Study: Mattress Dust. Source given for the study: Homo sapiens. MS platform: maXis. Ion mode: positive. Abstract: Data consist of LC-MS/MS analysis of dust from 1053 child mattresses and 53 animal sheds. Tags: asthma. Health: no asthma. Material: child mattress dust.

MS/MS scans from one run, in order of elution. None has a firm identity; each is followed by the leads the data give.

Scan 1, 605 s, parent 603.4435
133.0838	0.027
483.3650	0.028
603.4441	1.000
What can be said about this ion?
Ion C31H64NaO9+, likely [M+Na]+ of C31H64O9; structure open. This scan alone may not settle the call.
Chance of each structure for C31H64O9 [M+Na]+: CCCCCCCCCCCCCCCOCCOCCOCCOCCOCCOCCOCCOCCO (20%) | CCCCCCCCCCCCCOCCOCCOCCOCCOCCOCCOCCOCCOCC (12%) | CCCCCCCCCCCCOCC(C)OCC(C)OCC(C)OCCOCCOCCOCCOCCO (3%) | none of these (65%)

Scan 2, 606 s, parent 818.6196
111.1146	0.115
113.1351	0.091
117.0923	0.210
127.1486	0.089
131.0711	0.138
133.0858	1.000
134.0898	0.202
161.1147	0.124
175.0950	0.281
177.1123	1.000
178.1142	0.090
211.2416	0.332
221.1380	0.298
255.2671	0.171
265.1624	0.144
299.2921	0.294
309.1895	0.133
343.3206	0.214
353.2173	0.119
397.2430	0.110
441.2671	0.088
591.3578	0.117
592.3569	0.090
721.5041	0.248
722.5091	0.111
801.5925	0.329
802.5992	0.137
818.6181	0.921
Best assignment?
Tentatively CCCCCCCCCCCCCCCOCCOCCOCCOCCOCCOCCOCCOCCOCCOCCOCCOCCOCCO or a related isomer (C41H84O14, [M+NH4]+). Likely class: Organooxygen compounds.
Chance of each structure for C41H84O14 [M+NH4]+: CCCCCCCCCCCCCCCOCCOCCOCCOCCOCCOCCOCCOCCOCCOCCOCCOCCOCCO (38%) | none of these (62%)
Fragment ions: 818.6181 C41H88NO14+ (precursor) | 801.5925 C41H85O14+ (NH3 lost) | 592.3569 C25H54NO14+ | 591.3578 C26H55O14+ | 397.2430 C18H37O9+ | 353.2173 C16H33O8+ | 343.3206 C21H43O3+ | 309.1895 C14H29O7+ | 299.2921 C19H39O2+ | 265.1624 C12H25O6+ | 255.2671 C17H35O+ | 221.1380 C10H21O5+ | 211.2416 C15H31+ | 177.1123 C8H17O4+ | 175.0950 C8H15O4+ | 133.0858 C6H13O3+ | 131.0711 C6H11O3+ | 127.1486 C9H19+ | 117.0923 C6H13O2+

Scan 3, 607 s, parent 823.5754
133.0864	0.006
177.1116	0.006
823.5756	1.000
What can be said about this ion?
Tentative composition C41H84NaO14+.
Chance of each structure for C41H84O14 [M+Na]+: CCCCCCCCCCCCCCCOCCOCCOCCOCCOCCOCCOCCOCCOCCOCCOCCOCCOCCO (42%) | none of these (58%)
Fragment ions: 823.5756 C41H84NaO14+ (precursor) | 177.1116 C8H17O4+ | 133.0864 C6H13O3+

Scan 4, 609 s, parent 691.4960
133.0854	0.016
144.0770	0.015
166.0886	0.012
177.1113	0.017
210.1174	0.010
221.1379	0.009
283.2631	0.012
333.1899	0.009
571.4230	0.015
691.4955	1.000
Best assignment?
Ion C35H72NaO11+, likely [M+Na]+ of C35H72O11; structure open. This ion alone may not settle the call.
Fragment ions: 691.4955 C35H72NaO11+ (precursor) | 283.2631 C18H35O2+ | 221.1379 C10H21O5+ | 177.1113 C8H17O4+ | 133.0854 C6H13O3+

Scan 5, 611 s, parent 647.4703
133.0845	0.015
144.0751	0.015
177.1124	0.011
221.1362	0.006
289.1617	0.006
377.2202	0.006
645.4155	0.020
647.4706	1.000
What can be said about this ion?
Tentative composition C33H68NaO10+. This scan alone may not settle the call.

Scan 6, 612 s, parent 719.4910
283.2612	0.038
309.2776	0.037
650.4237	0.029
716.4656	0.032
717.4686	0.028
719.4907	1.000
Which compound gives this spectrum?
Tentatively CCCCCCCCCCCCCCCC(=O)OCCOCCOCCOCCOCCOCCOCCOCCOCCOCCO or a related isomer (C36H72O12, [M+Na]+). This ion alone may not settle the call.
Fragment ions: 719.4907 C36H72NaO12+ (precursor) | 283.2612 C18H35O2+

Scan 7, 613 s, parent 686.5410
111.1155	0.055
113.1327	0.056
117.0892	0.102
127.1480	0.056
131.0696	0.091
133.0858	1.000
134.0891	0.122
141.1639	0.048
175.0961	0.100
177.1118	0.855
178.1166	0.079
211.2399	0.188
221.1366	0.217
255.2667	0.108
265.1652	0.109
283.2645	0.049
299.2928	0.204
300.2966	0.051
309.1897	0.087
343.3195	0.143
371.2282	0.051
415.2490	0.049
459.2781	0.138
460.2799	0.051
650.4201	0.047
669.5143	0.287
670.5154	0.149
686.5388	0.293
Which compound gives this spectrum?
Ion C35H76NO11+, likely [M+NH4]+ of C35H72O11; structure open. This scan alone may not settle the call.
Chance of each structure for C35H72O11 [M+NH4]+: CCCCCCCCCCCCCCCOCCOCCOCCOCCOCCOCCOCCOCCOCCOCCO (33%) | none of these (67%)
Fragment ions: 686.5388 C35H76NO11+ (precursor) | 670.5154 C34H72NO11+ (CH4 lost) | 669.5143 C35H73O11+ (NH3 lost) | 459.2781 C20H43O11+ | 415.2490 C18H39O10+ | 371.2282 C16H35O9+ | 343.3195 C21H43O3+ | 309.1897 C14H29O7+ | 299.2928 C19H39O2+ | 283.2645 C18H35O2+ | 265.1652 C12H25O6+ | 255.2667 C17H35O+ | 221.1366 C10H21O5+ | 211.2399 C15H31+ | 177.1118 C8H17O4+ | 175.0961 C8H15O4+ | 141.1639 C10H21+ | 133.0858 C6H13O3+ | 131.0696 C6H11O3+ | 127.1480 C9H19+ | 117.0892 C6H13O2+ | 113.1327 C8H17+ | 111.1155 C8H15+

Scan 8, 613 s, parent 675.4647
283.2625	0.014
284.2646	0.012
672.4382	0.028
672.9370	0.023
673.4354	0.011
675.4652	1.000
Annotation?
Tentative composition C34H68NaO11+.

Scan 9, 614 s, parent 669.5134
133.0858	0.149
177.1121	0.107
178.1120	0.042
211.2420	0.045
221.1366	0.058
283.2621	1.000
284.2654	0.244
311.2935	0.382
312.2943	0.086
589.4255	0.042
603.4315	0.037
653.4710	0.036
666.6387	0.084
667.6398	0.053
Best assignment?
Tentative composition C35H73O11+. This ion alone may not settle the call.
Fragment ions: 589.4255 C32H61O9+ (C3H12O2 lost) | 311.2935 C20H39O2+ | 283.2621 C18H35O2+ | 221.1366 C10H21O5+ | 211.2420 C15H31+ | 177.1121 C8H17O4+ | 133.0858 C6H13O3+

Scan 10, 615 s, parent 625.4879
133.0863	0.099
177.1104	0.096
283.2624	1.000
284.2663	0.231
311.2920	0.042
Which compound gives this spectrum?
Tentatively CCCCCCCCCCCCCCCOCCOCCOCCOCCOCCOCCOCCOCCOCCO or a related isomer (C33H68O10, [M+H]+).
Chance of each structure for C33H68O10 [M+H]+: CCCCCCCCCCCCCCCOCCOCCOCCOCCOCCOCCOCCOCCOCCO (56%) | none of these (44%)
Fragment ions: 311.2920 C20H39O2+ | 283.2624 C18H35O2+ | 177.1104 C8H17O4+ | 133.0863 C6H13O3+

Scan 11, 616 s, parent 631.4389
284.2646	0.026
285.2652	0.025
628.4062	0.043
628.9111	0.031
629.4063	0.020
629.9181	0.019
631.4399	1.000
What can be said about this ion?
Ion formula C32H64NaO10+; adduct and structure open. This ion alone may not settle the call.

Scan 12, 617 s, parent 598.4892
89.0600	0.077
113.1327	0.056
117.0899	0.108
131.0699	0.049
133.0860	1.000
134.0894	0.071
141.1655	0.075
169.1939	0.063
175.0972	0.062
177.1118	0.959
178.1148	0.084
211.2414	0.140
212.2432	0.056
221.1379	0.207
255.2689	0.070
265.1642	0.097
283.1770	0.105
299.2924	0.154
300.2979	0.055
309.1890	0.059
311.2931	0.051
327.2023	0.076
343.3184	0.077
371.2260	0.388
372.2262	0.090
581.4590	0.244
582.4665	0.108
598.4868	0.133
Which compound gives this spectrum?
Tentatively CCCCCCCCCCCCCCCOCCOCCOCCOCCOCCOCCOCCOCCO or a related isomer (C31H64O9, [M+NH4]+). Likely class: Organooxygen compounds.
Chance of each structure for C31H64O9 [M+NH4]+: CCCCCCCCCCCCCCCOCCOCCOCCOCCOCCOCCOCCOCCO (41%) | none of these (59%)
Fragment ions: 598.4868 C31H68NO9+ (precursor) | 581.4590 C31H65O9+ (NH3 lost) | 372.2262 C15H34NO9+ | 371.2260 C16H35O9+ | 327.2023 C14H31O8+ | 311.2931 C20H39O2+ | 309.1890 C14H29O7+ | 299.2924 C19H39O2+ | 283.1770 C12H27O7+ | 265.1642 C12H25O6+ | 255.2689 C17H35O+ | 211.2414 C15H31+ | 175.0972 C8H15O4+ | 169.1939 C12H25+ | 141.1655 C10H21+ | 131.0699 C6H11O3+ | 117.0899 C6H13O2+ | 113.1327 C8H17+

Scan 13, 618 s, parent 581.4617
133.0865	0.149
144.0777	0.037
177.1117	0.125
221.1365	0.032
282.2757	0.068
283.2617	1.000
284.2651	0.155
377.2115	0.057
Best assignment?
Tentatively CCCCCCCCCCCCCCCOCCOCCOCCOCCOCCOCCOCCOCCO or a related isomer (C31H64O9, [M+H]+).
Chance of each structure for C31H64O9 [M+H]+: CCCCCCCCCCCCCCCOCCOCCOCCOCCOCCOCCOCCOCCO (56%) | none of these (44%)
Fragment ions: 283.2617 C18H35O2+

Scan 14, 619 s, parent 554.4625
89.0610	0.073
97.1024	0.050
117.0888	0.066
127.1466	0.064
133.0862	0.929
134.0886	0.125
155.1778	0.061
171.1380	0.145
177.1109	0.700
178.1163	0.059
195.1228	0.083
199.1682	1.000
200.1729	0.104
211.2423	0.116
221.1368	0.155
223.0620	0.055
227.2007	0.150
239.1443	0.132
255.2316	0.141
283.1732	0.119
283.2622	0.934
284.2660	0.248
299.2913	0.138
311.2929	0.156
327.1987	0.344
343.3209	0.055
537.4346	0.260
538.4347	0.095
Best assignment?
Tentatively CCCCCCCCCCCCCCCOCCOCCOCCOCCOCCOCCOCCO or a related isomer (C29H60O8, [M+NH4]+).
Chance of each structure for C29H60O8 [M+NH4]+: CCCCCCCCCCCCCCCOCCOCCOCCOCCOCCOCCOCCO (20%) | none of these (80%)
Fragment ions: 538.4347 C28H60NO8+ (CH4 lost) | 537.4346 C29H61O8+ (NH3 lost) | 327.1987 C14H31O8+ | 299.2913 C19H39O2+ | 283.2622 C18H35O2+ | 283.1732 C12H27O7+ | 255.2316 C16H31O2+ | 227.2007 C14H27O2+ | 211.2423 C15H31+ | 199.1682 C12H23O2+ | 195.1228 C8H19O5+ | 171.1380 C10H19O2+ | 155.1778 C11H23+ | 127.1466 C9H19+ | 97.1024 C7H13+

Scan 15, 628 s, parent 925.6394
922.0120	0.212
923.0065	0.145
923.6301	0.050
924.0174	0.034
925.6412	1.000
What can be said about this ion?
Tentative composition C46H94NaO16+. This ion alone may not settle the call.

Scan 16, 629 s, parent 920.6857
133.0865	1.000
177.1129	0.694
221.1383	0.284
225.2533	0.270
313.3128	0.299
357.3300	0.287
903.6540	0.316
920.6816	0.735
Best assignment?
Ion C46H98NO16+, likely [M+NH4]+ of C46H94O16; structure open.
Chance of each structure for C46H94O16 [M+NH4]+: CCCCCCCCCCCCCCCCOCCOCCOCCOCCOCCOCCOCCOCCOCCOCCOCCOCCOCCOCCOCCO (22%) | none of these (78%)
Fragment ions: 920.6816 C46H98NO16+ (precursor) | 903.6540 C46H95O16+ (NH3 lost) | 313.3128 C20H41O2+ | 221.1383 C10H21O5+ | 177.1129 C8H17O4+ | 133.0865 C6H13O3+

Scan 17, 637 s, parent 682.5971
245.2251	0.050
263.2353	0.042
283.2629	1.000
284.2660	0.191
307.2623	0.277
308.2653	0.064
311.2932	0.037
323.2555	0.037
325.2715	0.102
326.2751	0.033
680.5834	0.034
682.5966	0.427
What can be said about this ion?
Tentative composition C41H80NO6+.
Fragment ions: 682.5966 C41H80NO6+ (precursor) | 325.2715 C20H37O3+ | 307.2623 C20H35O2+ | 283.2629 C18H35O2+ | 263.2353 C18H31O+ | 245.2251 C18H29+

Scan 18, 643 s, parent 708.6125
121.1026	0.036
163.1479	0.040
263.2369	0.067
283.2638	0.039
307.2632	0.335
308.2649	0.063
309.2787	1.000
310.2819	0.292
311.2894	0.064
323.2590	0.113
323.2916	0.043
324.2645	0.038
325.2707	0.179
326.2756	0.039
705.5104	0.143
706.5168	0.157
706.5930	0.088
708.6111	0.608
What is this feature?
Tentative composition C43H82NO6+.
Fragment ions: 708.6111 C43H82NO6+ (precursor) | 325.2707 C20H37O3+ | 323.2916 C21H39O2+ | 323.2590 C20H35O3+ | 309.2787 C20H37O2+ | 307.2632 C20H35O2+ | 263.2369 C18H31O+

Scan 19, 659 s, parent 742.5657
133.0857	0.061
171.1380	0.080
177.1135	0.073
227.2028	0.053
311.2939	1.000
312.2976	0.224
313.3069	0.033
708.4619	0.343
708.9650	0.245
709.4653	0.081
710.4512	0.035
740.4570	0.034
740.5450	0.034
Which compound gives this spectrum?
Tentatively CCCCCCCCCCCCCCCCCC(=O)OCCOCCOCCOCCOCCOCCOCCOCCOCCOCCO or a related isomer (C38H76O12, [M+NH4]+). Likely class: Fatty Acyls.
Chance of each structure for C38H76O12 [M+NH4]+: CCCCCCCCCCCCCCCCCC(=O)OCCOCCOCCOCCOCCOCCOCCOCCOCCOCCO (64%) | none of these (36%)
Fragment ions: 311.2939 C20H39O2+ | 227.2028 C14H27O2+ | 177.1135 C8H17O4+ | 171.1380 C10H19O2+ | 133.0857 C6H13O3+
